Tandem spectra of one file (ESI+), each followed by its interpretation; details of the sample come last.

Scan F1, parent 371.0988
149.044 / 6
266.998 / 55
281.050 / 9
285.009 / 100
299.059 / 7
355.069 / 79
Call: Likely siloxane background ion. A better scan would help confirm this. Estimated probability 0.93. RT 1 s.

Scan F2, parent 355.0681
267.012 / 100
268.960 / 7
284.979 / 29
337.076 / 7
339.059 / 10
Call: Likely siloxane background ion. A better scan would help confirm this. Estimated probability 0.93. RT 3 s.

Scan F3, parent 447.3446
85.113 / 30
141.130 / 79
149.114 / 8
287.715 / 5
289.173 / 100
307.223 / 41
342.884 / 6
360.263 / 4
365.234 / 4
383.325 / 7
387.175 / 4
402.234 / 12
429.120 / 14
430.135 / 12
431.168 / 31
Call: Ion formula probably C28H47O4+. Some main peaks are unassigned, so the spectrum may be mixed. RT 32 s.

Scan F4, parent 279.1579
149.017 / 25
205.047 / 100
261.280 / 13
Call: Composition C16H23O4+; not identified further. A better scan would help confirm this. Some main peaks are unassigned, so the spectrum may be mixed. RT 35 s.

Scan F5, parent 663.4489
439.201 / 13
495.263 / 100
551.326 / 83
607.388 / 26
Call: Likely Tris(2,4-di-tert-butylphenyl)phosphate, CC(C)(C)c1ccc(OP(=O)(Oc2ccc(C(C)(C)C)cc2C(C)(C)C)Oc2ccc(C(C)(C)C)cc2C(C)(C)C)c(C(C)(C)C)c1 or a close isomer (C42H63O4P, [M+H]+). Estimated probability 0.75. RT 36 s.
Peaks: 607.388 = C38H56O4P+ | 551.326 = C34H48O4P+ | 495.263 = C30H40O4P+ | 439.201 = C26H32O4P+
Structure candidates for C42H63O4P [M+H]+, most likely first: Tris(2,4-di-tert-butylphenyl)phosphate, CC(C)(C)c1ccc(OP(=O)(Oc2ccc(C(C)(C)C)cc2C(C)(C)C)Oc2ccc(C(C)(C)C)cc2C(C)(C)C)c(C(C)(C)C)c1 (0.40) | tris(3,5-ditert-butylphenyl) phosphate, CC(C)(C)c1cc(OP(=O)(Oc2cc(C(C)(C)C)cc(C(C)(C)C)c2)Oc2cc(C(C)(C)C)cc(C(C)(C)C)c2)cc(C(C)(C)C)c1 (0.04) | something else (0.56)

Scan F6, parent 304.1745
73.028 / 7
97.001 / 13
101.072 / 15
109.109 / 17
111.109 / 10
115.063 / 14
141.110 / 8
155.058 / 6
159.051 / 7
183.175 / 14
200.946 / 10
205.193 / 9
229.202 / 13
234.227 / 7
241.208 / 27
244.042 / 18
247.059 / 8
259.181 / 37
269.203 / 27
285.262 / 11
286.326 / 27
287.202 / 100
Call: Ion formula probably C14H26NO6+. A better scan would help confirm this. Some main peaks are unassigned, so the spectrum may be mixed. RT 53 s.

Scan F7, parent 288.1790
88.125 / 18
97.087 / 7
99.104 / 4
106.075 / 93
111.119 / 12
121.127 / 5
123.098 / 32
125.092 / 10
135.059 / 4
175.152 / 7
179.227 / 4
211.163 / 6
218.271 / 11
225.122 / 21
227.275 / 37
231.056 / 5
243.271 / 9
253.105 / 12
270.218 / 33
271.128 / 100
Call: Ion formula probably C14H26NO5+. A better scan would help confirm this. Some main peaks are unassigned, so the spectrum may be mixed. RT 68 s.

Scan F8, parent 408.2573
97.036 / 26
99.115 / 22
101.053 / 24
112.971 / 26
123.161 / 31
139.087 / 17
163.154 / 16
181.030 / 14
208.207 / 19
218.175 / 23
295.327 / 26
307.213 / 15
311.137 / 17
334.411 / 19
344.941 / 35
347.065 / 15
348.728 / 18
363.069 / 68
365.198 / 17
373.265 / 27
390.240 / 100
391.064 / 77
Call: Fragments with one fitting formula: 163.154 C6H19N4O+, 139.087 C7H11N2O+. No formula scored well. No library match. RT 71 s.

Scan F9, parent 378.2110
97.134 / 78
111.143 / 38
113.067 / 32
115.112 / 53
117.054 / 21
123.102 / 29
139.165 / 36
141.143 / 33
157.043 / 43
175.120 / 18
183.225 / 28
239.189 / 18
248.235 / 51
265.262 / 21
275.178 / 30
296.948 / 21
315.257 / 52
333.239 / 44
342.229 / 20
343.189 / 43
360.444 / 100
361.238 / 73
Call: Fragments with one fitting formula: 117.054 C5H9O3+, 115.112 C7H15O+. No formula scored well. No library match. RT 74 s.

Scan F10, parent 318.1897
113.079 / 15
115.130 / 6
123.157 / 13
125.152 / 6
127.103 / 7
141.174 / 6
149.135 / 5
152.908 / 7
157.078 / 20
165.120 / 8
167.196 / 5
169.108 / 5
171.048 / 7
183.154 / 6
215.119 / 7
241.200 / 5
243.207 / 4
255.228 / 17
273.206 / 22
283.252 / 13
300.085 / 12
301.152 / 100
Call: Ion formula probably C15H28NO6+. A better scan would help confirm this. RT 76 s.

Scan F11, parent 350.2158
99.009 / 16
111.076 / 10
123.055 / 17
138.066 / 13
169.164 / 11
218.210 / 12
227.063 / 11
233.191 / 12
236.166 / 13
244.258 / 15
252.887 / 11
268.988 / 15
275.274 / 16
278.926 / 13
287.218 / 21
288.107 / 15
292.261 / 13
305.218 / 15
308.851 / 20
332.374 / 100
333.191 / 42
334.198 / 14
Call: Fragments with one fitting formula: 123.055 C6H7N2O+. No formula scored well. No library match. RT 85 s.

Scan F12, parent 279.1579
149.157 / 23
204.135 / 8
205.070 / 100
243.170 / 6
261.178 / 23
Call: Composition C16H23O4+; not identified further. A better scan would help confirm this. Some main peaks are unassigned, so the spectrum may be mixed. RT 93 s.

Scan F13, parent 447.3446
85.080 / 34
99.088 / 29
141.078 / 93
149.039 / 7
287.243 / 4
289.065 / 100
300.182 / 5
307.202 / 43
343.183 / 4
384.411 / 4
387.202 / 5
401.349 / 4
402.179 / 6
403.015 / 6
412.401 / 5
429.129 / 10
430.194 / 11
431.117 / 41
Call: Ion formula probably C28H47O4+. A better scan would help confirm this. Some main peaks are unassigned, so the spectrum may be mixed. RT 96 s.

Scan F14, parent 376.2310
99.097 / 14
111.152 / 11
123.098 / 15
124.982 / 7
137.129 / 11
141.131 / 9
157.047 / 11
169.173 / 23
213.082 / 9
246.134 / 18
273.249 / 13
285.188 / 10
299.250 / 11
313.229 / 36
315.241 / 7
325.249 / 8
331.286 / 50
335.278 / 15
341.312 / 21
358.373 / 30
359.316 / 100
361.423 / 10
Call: Ion formula probably C18H34NO7+. A better scan would help confirm this. RT 97 s.

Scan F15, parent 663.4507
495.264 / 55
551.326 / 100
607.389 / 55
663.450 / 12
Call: Likely Tris(2,4-di-tert-butylphenyl)phosphate, CC(C)(C)c1ccc(OP(=O)(Oc2ccc(C(C)(C)C)cc2C(C)(C)C)Oc2ccc(C(C)(C)C)cc2C(C)(C)C)c(C(C)(C)C)c1 or a close isomer (C42H63O4P, [M+H]+). Estimated probability 0.75. RT 99 s.
Peaks: 663.450 = precursor | 607.389 = C38H56O4P+ | 551.326 = C34H48O4P+ | 495.264 = C30H40O4P+
Structure candidates for C42H63O4P [M+H]+, most likely first: Tris(2,4-di-tert-butylphenyl)phosphate, CC(C)(C)c1ccc(OP(=O)(Oc2ccc(C(C)(C)C)cc2C(C)(C)C)Oc2ccc(C(C)(C)C)cc2C(C)(C)C)c(C(C)(C)C)c1 (0.40) | tris(3,5-ditert-butylphenyl) phosphate, CC(C)(C)c1cc(OP(=O)(Oc2cc(C(C)(C)C)cc(C(C)(C)C)c2)Oc2cc(C(C)(C)C)cc(C(C)(C)C)c2)cc(C(C)(C)C)c1 (0.04) | something else (0.56)

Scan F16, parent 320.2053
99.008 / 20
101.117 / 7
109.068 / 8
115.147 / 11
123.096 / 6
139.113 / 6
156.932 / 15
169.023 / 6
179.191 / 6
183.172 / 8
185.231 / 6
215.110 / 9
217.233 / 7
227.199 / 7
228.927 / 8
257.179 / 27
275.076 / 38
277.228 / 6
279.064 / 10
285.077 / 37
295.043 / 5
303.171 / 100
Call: Fragments with one fitting formula: 99.008 C4H3O3+. No formula scored well. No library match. RT 131 s.

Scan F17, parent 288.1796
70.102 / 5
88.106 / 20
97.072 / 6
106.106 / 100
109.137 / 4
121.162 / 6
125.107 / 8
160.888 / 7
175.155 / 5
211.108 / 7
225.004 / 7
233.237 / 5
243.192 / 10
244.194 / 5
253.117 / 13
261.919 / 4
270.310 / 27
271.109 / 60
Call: Ion formula probably C14H26NO5+. A better scan would help confirm this. Some main peaks are unassigned, so the spectrum may be mixed. RT 132 s.

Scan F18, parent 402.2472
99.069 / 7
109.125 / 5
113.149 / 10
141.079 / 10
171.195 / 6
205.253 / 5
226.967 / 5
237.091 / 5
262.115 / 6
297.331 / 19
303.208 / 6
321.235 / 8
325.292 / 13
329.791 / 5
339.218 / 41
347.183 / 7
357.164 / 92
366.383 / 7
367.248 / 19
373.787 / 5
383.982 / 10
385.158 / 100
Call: Ion formula probably C20H36NO7+. This spectrum alone may not be enough to confirm it. Some main peaks are unassigned, so the spectrum may be mixed. RT 133 s.

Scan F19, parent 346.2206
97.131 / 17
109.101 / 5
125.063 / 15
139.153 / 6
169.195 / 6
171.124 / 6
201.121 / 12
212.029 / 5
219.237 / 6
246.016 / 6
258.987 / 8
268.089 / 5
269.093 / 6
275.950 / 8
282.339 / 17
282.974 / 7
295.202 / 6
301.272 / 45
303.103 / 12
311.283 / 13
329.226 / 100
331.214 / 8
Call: Fragments with one fitting formula: 169.195 C12H25+, 109.101 C8H13+. No formula scored well. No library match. RT 149 s.

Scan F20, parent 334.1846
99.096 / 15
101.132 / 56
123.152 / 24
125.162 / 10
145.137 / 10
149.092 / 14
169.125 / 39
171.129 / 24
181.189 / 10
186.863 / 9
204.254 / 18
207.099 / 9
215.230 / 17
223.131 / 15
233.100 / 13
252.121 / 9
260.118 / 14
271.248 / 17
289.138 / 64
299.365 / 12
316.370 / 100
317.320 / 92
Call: Fragments with one fitting formula: 149.092 C5H13N2O3+, 101.132 C7H17+. No formula scored well. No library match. RT 155 s.

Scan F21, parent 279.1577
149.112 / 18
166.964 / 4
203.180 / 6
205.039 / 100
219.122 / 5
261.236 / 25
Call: Composition C16H23O4+; not identified further. A better scan would help confirm this. Some main peaks are unassigned, so the spectrum may be mixed. RT 157 s.

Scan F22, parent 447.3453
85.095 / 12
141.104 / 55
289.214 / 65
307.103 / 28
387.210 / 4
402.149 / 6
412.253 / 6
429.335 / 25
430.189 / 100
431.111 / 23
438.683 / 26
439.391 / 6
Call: Ion formula probably C28H47O4+. Some main peaks are unassigned, so the spectrum may be mixed. RT 161 s.

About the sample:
Organism or sample type: Homo sapiens
MS platform: LTQ Orbitrap Velos
Study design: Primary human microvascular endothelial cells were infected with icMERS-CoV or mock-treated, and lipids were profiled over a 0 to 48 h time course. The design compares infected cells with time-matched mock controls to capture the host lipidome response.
This injection: method: lipidomics, positive mode, HSS T3 column, LTQ Orbitrap Velos; extract: MPLEx chloroform phase (lipids); material: primary human microvascular endothelial cells; treatment: mock infection; time: 0 h
Title: Primary human microvascular endothelial cells lipidome response to an icMERS (GNPS)
Keywords: omics, lipidomics, MERS-CoV
